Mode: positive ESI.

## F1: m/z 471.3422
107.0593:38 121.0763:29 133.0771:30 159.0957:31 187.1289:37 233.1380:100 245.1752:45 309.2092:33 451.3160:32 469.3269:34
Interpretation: Small ions: 121.0763 C7H9N2+. Formula: undetermined. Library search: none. It comes off at 5.6 min.

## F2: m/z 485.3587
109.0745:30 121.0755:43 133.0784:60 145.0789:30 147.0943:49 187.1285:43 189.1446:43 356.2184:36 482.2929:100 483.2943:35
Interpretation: Small ions: 121.0755 C7H9N2+. Formula: undetermined. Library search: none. It comes off at 5.9 min.

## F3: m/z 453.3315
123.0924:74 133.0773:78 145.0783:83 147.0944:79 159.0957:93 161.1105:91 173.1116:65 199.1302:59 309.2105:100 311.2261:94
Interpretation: Small ions: 123.0924 C7H11N2+. Formula: undetermined. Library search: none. It comes off at 5.9 min.

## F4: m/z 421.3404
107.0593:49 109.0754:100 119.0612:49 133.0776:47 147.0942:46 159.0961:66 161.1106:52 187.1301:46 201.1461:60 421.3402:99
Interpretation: Small ions: 109.0754 C6H9N2+. Formula: undetermined. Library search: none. It comes off at 6.1 min.

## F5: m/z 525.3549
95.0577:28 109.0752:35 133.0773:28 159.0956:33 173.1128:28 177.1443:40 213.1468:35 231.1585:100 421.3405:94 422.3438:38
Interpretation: Small ions: 109.0752 C6H9N2+. Formula: undetermined. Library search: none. It comes off at 5.7 min.

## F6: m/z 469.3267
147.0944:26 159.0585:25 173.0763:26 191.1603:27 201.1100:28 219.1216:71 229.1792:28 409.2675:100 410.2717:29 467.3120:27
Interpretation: Formula: undetermined. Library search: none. It comes off at 5.8 min.

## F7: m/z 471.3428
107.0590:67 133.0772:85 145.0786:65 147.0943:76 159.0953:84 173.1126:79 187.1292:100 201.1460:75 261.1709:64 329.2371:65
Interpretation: Formula: undetermined. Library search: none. It comes off at 6.1 min.

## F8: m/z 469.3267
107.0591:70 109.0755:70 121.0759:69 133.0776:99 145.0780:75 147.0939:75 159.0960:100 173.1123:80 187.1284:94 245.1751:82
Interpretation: Small ions: 121.0759 C7H9N2+, 109.0755 C6H9N2+. Formula: undetermined. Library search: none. It comes off at 5.7 min.

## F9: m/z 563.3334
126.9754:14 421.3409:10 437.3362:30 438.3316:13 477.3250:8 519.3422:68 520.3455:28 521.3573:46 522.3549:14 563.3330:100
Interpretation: Precursor loses CO2 to 519.3422. Formula: undetermined. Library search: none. It comes off at 5.7 min.

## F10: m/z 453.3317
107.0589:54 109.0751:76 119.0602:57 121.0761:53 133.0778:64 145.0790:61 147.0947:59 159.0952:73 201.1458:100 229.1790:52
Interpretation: Small ions: 121.0761 C7H9N2+, 119.0602 C7H7N2+. Formula: undetermined. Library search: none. It comes off at 6.2 min.

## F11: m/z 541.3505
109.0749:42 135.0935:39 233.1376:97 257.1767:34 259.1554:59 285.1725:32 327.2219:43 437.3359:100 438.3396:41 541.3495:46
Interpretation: Formula: undetermined. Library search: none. It comes off at 5.7 min.

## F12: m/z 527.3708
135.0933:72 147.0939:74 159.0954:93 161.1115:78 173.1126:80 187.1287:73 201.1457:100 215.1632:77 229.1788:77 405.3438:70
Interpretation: Formula: undetermined. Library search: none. It comes off at 6.1 min.

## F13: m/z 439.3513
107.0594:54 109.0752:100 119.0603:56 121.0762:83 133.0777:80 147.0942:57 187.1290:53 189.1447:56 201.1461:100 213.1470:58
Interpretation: Small ions: 121.0762 C7H9N2+, 119.0603 C7H7N2+, 109.0752 C6H9N2+. Formula: undetermined. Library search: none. It comes off at 5.6 min.

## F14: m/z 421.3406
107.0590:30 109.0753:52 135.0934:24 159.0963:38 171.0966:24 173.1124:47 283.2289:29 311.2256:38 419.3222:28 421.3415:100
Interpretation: Small ions: 109.0753 C6H9N2+. Formula: undetermined. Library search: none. It comes off at 5.9 min.

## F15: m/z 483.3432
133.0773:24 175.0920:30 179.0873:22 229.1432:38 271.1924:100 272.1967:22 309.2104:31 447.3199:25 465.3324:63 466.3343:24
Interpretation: Precursor loses H2O to 465.3324, 2 H2O to 447.3199. Ion formula probably C26H47N2O6+. This spectrum alone may not be enough to confirm it. It comes off at 5.7 min.

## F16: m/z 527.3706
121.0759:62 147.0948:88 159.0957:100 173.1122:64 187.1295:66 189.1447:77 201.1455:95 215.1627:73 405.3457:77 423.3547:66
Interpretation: Small ions: 121.0759 C7H9N2+. Formula: undetermined. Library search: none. It comes off at 6.1 min.

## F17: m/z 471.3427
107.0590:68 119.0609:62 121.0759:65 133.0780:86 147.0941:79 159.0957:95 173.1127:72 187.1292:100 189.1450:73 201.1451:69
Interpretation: Small ions: 121.0759 C7H9N2+. Formula: undetermined. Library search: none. It comes off at 6.2 min.

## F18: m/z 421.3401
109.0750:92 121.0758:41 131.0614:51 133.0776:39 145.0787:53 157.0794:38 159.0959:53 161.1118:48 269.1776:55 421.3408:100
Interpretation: Small ions: 121.0758 C7H9N2+. Formula: undetermined. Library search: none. It comes off at 6.0 min.

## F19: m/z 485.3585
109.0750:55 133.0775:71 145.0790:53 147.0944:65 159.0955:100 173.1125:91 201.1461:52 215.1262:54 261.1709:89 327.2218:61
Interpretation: Formula: undetermined. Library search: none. It comes off at 5.6 min.

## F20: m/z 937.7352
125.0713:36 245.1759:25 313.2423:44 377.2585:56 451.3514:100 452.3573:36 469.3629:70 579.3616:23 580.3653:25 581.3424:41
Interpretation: Small ions: 125.0713 C6H9N2O+. Formula: undetermined. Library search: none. It comes off at 5.7 min.

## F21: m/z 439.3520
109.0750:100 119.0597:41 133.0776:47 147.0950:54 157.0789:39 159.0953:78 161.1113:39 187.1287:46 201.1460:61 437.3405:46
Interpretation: Small ions: 119.0597 C7H7N2+. Formula: undetermined. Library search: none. It comes off at 5.8 min.

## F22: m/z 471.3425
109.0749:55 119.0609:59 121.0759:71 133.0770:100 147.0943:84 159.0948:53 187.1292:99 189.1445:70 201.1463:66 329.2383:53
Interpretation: Small ions: 121.0759 C7H9N2+. Formula: undetermined. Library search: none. It comes off at 5.9 min.

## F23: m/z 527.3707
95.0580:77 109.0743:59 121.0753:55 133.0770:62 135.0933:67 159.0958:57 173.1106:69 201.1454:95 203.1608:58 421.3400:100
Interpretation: Small ions: 121.0753 C7H9N2+. Formula: undetermined. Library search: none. It comes off at 5.9 min.

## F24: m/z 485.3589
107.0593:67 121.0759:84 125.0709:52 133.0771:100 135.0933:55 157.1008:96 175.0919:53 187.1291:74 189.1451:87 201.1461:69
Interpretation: Small ions: 157.1008 C12H13+, 121.0759 C7H9N2+. Formula: undetermined. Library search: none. It comes off at 6.0 min.

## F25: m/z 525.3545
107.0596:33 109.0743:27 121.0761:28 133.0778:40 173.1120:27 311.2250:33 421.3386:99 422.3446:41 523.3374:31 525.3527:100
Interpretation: Small ions: 121.0761 C7H9N2+, 107.0596 C6H7N2+. Formula: undetermined. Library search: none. It comes off at 6.0 min.

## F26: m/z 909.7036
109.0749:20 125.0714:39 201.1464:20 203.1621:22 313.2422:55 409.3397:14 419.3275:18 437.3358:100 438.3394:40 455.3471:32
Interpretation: Small ions: 125.0714 C6H9N2O+. Formula: undetermined. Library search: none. It comes off at 5.6 min.

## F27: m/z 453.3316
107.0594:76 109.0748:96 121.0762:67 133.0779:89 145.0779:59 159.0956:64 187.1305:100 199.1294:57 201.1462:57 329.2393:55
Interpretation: Small ions: 121.0762 C7H9N2+. Formula: undetermined. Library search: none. It comes off at 6.2 min.

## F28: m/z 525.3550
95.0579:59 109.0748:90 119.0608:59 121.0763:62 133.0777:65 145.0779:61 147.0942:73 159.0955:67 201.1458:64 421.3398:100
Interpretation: Small ions: 121.0763 C7H9N2+, 119.0608 C7H7N2+. Formula: undetermined. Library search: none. It comes off at 6.1 min.

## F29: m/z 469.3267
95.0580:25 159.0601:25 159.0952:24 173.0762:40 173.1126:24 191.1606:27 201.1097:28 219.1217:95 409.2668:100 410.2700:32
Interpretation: Formula: undetermined. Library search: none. It comes off at 5.8 min.

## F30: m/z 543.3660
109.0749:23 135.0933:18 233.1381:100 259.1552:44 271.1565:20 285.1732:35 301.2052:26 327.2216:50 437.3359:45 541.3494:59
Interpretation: Formula: undetermined. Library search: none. It comes off at 5.7 min.

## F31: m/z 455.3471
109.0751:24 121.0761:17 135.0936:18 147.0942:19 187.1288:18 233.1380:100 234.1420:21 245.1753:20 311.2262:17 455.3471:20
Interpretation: Small ions: 121.0761 C7H9N2+. Formula: undetermined. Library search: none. It comes off at 5.8 min.

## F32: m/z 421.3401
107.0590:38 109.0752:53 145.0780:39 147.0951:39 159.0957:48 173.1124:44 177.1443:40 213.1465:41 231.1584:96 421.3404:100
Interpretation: Small ions: 109.0752 C6H9N2+. Formula: undetermined. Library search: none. It comes off at 5.7 min.

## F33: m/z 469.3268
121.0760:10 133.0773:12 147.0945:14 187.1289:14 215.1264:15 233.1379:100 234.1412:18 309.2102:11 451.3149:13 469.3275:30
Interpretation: Precursor loses H2O to 451.3149. Small ions: 121.0760 C7H9N2+. Formula: undetermined. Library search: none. It comes off at 5.6 min.

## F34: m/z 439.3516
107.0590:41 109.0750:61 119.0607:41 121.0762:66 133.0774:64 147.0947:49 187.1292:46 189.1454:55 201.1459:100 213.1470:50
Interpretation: Small ions: 121.0762 C7H9N2+, 119.0607 C7H7N2+. Formula: undetermined. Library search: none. It comes off at 6.1 min.

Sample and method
Sample origin: Fomitopsis maunceae
Mass spectrometer: impact HD
Study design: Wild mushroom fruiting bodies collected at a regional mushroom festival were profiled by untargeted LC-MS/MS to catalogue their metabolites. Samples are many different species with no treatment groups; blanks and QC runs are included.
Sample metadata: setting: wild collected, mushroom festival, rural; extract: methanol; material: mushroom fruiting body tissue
Data set: Mount Pisgah Mushrooms 2019 Samples
Tags: Mushrooms, Mount Pisgah
